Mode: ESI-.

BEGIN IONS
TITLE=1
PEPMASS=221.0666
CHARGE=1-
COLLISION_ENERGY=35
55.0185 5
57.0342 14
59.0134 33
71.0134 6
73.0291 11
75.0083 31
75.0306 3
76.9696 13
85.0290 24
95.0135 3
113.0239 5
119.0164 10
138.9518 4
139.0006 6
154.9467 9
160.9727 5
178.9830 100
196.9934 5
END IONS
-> Precursor loses C6H10O4 to 75.0083, C6H10O5 to 59.0134. The ion is C8H13O7-. The spectrum may be mixed. It comes off at 7.6 min.

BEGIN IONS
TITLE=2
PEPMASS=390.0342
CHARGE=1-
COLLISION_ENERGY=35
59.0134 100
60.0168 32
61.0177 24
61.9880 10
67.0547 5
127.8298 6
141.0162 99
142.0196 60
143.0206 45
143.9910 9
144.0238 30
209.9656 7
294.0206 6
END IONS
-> Ion formula probably C15H9F5N3O2S-. This ion alone may not settle the call. It comes off at 7.4 min.

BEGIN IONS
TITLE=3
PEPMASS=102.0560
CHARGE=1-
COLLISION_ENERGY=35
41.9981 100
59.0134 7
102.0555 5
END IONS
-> Ion C4H8NO2-, likely [M-H]- of C4H9NO2; structure open. It comes off at 7.6 min.
Possible structures for C4H9NO2 [M-H]- (probability): 3-Aminobutanoic acid, CC(N)CC(=O)O, p=11%; isopropylcarbamic acid, CC(C)NC(=O)O, p=4%; n-Propyl carbamate, CCCOC(N)=O, p=4%; 2-aminoethyl Acetate, CC(=O)OCCN, p=3%; propan-2-yl carbamate, CC(C)OC(N)=O, p=3%; something else, p=75%

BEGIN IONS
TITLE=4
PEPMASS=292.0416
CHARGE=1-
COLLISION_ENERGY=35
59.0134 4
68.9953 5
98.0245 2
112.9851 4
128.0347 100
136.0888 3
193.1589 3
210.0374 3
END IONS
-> Small ions: 128.0347 C5H6NO3-. Formula candidates: C10H15NO5PS- (score 0.34, explains 54%). It comes off at 7.5 min.

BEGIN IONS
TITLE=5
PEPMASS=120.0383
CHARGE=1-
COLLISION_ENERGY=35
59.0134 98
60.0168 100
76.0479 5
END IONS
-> Precursor loses C2H4O2 to 60.0168. It comes off at 7.5 min.

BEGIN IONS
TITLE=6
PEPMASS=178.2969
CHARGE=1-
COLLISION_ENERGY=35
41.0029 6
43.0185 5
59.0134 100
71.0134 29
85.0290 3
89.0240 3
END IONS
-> No confident match or formula. It comes off at 7.4 min.

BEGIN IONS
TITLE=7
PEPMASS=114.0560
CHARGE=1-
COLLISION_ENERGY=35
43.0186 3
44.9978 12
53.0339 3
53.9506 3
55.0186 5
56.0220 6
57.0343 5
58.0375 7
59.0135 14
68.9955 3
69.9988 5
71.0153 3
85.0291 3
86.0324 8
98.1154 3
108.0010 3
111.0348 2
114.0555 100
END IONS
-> Ion C5H8NO2-, likely [M-H]- of C5H9NO2; structure open. It comes off at 7.3 min.

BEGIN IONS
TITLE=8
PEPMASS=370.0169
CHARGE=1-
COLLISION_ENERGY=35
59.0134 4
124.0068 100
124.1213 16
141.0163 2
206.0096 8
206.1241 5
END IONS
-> Formula candidates: C13H12N3O6S2- (score 0.21, explains 68%). It comes off at 7.4 min.

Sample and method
Species: Homo sapiens
Instrument: Thermo Orbitrap Fusion Lumos Tribrid
Preparation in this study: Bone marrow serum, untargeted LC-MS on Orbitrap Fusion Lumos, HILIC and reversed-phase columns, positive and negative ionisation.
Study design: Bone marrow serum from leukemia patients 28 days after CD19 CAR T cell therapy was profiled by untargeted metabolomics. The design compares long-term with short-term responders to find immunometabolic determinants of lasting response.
Time: day 28 after CAR T infusion
Material: bone marrow serum
Treatment: CD19 CAR T cell therapy
Method: HILIC negative
Clinical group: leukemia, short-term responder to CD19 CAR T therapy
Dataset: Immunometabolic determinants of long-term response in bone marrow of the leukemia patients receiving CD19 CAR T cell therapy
